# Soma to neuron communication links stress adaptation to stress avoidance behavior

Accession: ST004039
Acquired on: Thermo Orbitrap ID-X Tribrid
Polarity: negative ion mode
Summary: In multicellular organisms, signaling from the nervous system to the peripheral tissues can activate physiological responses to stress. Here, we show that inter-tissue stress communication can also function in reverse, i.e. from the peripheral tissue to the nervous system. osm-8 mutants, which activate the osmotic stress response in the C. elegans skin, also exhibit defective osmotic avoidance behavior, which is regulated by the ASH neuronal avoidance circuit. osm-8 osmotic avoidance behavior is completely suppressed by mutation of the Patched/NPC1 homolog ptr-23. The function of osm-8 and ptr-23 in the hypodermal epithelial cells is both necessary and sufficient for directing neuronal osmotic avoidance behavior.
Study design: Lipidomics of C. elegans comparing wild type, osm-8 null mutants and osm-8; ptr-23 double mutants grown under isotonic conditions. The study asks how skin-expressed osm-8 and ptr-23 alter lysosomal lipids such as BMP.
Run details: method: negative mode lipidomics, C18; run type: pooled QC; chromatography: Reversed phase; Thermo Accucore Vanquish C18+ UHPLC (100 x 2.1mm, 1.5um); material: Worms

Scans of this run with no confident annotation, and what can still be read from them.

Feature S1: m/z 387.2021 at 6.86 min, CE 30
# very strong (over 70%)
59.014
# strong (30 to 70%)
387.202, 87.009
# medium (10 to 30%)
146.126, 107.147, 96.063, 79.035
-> Best ion formula, uncertain: C19H31O8-. The spectrum may be mixed.
Peak formulas, by exact mass: 387.202: C19H31O8- (precursor) | 87.009: C3H3O3- | 59.014: C2H3O2-

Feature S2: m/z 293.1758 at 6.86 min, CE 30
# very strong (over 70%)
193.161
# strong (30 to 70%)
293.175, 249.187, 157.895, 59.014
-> Ion C17H25O4-, likely [M-H]- of C17H26O4; structure open.
Peak formulas, by exact mass: 293.175: C17H25O4- (precursor) | 249.187: C16H25O2- | 193.161: C13H21O- | 59.014: C2H3O2-

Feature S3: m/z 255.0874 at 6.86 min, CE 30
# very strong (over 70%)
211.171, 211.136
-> The ion is C12H15O6-. This scan alone may not settle the call. The spectrum may be mixed.

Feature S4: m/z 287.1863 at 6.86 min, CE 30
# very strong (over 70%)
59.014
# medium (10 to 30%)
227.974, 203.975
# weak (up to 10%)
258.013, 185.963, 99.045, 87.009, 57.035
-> Best ion formula, uncertain: C15H27O5-. This ion alone may not settle the call. The spectrum may be mixed.
Peak formulas, by exact mass: 99.045: C5H7O2- | 87.009: C3H3O3- | 59.014: C2H3O2- | 57.035: C3H5O-

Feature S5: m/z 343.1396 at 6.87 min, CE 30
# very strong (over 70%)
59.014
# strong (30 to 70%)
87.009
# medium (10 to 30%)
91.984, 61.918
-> Best ion formula, uncertain: C16H23O8-. The spectrum may be mixed.
Peak formulas, by exact mass: 87.009: C3H3O3- | 59.014: C2H3O2-

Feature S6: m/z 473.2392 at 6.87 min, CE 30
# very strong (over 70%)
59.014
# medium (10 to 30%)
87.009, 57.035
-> Best ion formula, uncertain: C23H37O10-. This ion alone may not settle the call. The spectrum may be mixed.
Peak formulas, by exact mass: 87.009: C3H3O3- | 59.014: C2H3O2- | 57.035: C3H5O-

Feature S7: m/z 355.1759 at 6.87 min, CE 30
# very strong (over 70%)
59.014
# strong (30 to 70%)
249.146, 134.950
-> Best ion formula, uncertain: C18H27O7-. The spectrum may be mixed.

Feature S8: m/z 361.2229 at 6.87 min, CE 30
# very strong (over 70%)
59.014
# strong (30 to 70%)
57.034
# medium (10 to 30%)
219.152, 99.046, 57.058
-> Best ion formula, uncertain: C18H33O7-. The spectrum may be mixed.
Peak formulas, by exact mass: 99.046: C5H7O2- | 59.014: C2H3O2- | 57.034: C3H5O-

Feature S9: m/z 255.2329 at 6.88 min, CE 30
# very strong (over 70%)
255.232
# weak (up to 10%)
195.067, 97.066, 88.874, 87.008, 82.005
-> The ion is C16H31O2-. This scan alone may not settle the call.

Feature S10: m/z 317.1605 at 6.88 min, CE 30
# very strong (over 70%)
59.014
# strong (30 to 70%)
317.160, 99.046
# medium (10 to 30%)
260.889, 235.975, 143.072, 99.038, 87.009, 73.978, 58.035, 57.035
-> Best ion formula, uncertain: C15H25O7-.
Peak formulas, by exact mass: 317.160: C15H25O7- (precursor) | 143.072: C7H11O3- | 99.046: C5H7O2- | 87.009: C3H3O3- | 59.014: C2H3O2- | 57.035: C3H5O-

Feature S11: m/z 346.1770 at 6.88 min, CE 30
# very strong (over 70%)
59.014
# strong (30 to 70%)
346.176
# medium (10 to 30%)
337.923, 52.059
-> Best ion formula, uncertain: C18H24N3O4-. The spectrum may be mixed.
Peak formulas, by exact mass: 346.176: C18H24N3O4- (precursor) | 59.014: C2H3O2-

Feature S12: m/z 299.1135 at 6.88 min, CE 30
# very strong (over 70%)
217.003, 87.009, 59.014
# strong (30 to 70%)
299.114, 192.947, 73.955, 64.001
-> Best ion formula, uncertain: C14H19O7-. This scan alone may not settle the call. The spectrum may be mixed.

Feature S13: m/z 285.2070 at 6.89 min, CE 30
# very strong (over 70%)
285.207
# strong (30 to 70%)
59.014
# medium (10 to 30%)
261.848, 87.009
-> Ion C16H29O4-, likely [M-H]- of C16H30O4; structure open. The spectrum may be mixed.
Peak formulas, by exact mass: 285.207: C16H29O4- (precursor) | 87.009: C3H3O3- | 59.014: C2H3O2-

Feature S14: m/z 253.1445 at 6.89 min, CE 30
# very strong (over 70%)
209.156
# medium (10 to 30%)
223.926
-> Ion C14H21O4-, likely [M-H]- of C14H22O4; structure open. This scan alone may not settle the call. The spectrum may be mixed.
Peak formulas, by exact mass: 209.156: C13H21O2-
Possible structures for C14H22O4 [M-H]- (probability): C=C1C(=O)OC(CCCCCCCC)C1C(=O)O, p=25% | not listed, p=75%

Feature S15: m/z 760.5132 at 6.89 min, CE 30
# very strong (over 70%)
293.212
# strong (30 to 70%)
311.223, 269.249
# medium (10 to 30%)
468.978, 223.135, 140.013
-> Best ion formula, uncertain: C40H75NO10P-. Class: Glycerophospholipids.
Peak formulas, by exact mass: 311.223: C18H31O4- | 293.212: C18H29O3- | 269.249: C17H33O2-

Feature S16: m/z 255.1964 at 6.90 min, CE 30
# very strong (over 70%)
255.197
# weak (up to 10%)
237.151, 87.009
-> The ion is C15H27O3-. This scan alone may not settle the call. The spectrum may be mixed.

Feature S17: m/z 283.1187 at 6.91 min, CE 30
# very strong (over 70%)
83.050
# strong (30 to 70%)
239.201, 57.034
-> Best ion formula, uncertain: C14H19O6-. This scan alone may not settle the call. The spectrum may be mixed.
Peak formulas, by exact mass: 83.050: C5H7O- | 57.034: C3H5O-

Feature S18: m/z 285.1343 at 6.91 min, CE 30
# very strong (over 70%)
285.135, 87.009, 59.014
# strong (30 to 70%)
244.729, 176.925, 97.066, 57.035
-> The ion is C14H21O6-. This scan alone may not settle the call. The spectrum may be mixed.
Peak formulas, by exact mass: 285.135: C14H21O6- (precursor) | 97.066: C6H9O- | 87.009: C3H3O3- | 59.014: C2H3O2- | 57.035: C3H5O-

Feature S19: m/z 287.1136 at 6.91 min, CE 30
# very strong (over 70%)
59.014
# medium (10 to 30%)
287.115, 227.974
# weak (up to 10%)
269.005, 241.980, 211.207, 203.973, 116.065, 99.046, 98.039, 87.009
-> Best ion formula, uncertain: C13H19O7-. The spectrum may be mixed.
Peak formulas, by exact mass: 287.115: C13H19O7- (precursor) | 99.046: C5H7O2- | 87.009: C3H3O3- | 59.014: C2H3O2-

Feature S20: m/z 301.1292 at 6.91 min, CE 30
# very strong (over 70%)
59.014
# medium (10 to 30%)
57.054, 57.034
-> Best ion formula, uncertain: C14H21O7-. The spectrum may be mixed.
Peak formulas, by exact mass: 59.014: C2H3O2- | 57.034: C3H5O-

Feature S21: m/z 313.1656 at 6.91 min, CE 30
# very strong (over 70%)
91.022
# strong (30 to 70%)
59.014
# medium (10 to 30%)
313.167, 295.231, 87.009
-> Best ion formula, uncertain: C16H25O6-. This scan alone may not settle the call. The spectrum may be mixed.

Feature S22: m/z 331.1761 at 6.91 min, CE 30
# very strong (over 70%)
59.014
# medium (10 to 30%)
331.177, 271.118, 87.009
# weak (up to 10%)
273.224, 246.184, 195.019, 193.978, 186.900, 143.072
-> The ion is C16H27O7-. This scan alone may not settle the call. The spectrum may be mixed.
Peak formulas, by exact mass: 331.177: C16H27O7- (precursor) | 271.118: C13H19O6- | 143.072: C7H11O3- | 87.009: C3H3O3- | 59.014: C2H3O2-
